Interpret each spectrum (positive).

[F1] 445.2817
strong (>30%): 258.125 230.130 188.165 [C10H22NO2+] 187.087 [C11H11N2O+] 132.081 [C9H10N+] 99.055 [C4H7N2O+] 86.096 [C5H12N+]
medium (5-30%): 436.835 317.172 213.102 [C13H13N2O+] 185.107 [C12H13N2+] 159.092 [C10H11N2+] 145.104 144.103 [C7H14NO2+]
Annotation: Ion C24H37N4O4+, likely [M+H]+ of C24H36N4O4; structure open. Estimated probability 0.70. tR 7.4 min.

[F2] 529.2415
strong (>30%): 261.040 [C13H9O6+] 98.985 [H4O4P+] 81.034 [C5H5O+]
medium (5-30%): 251.203 233.190 [C16H25O+] 163.062 149.134 135.118 127.039 [C6H7O3+] 121.102 [C9H13+] 109.029 [C6H5O2+] 95.086 [C7H11+] 93.070 [C7H9+] 81.070 [C6H9+]
Annotation: Best ion formula, uncertain: C22H42O12P+. Estimated probability 0.65. tR 7.4 min.

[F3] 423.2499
strong (>30%): 276.197 [C17H26NO2+ (loss of C5H9NO4)] 259.170 [C17H23O2+ (loss of C5H12N2O4)] 241.159 [C17H21O+ (loss of C5H14N2O5)] 208.145 [C13H20O2+•] 151.112 [C10H15O+] 149.096 [C10H13O+] 147.077 [C5H11N2O3+] 130.050 [C5H8NO3+] 129.066 [C5H9N2O2+] 121.101 [C9H13+] 109.101 [C8H13+] 107.086 [C8H11+] 84.044 [C4H6NO+]
medium (5-30%): 144.066 [C6H10NO3+]
Annotation: Best ion formula, uncertain: C22H35N2O6+. Estimated probability 0.60. tR 7.4 min.

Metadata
Organism or sample type: Streptomyces coelicolor
Instrument: Orbitrap ID-X
Preparation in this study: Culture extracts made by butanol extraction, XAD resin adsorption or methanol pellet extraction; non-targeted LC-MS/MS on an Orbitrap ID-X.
Sample metadata: extract: butanol; method: Orbitrap ID-X LC-MS/MS
Data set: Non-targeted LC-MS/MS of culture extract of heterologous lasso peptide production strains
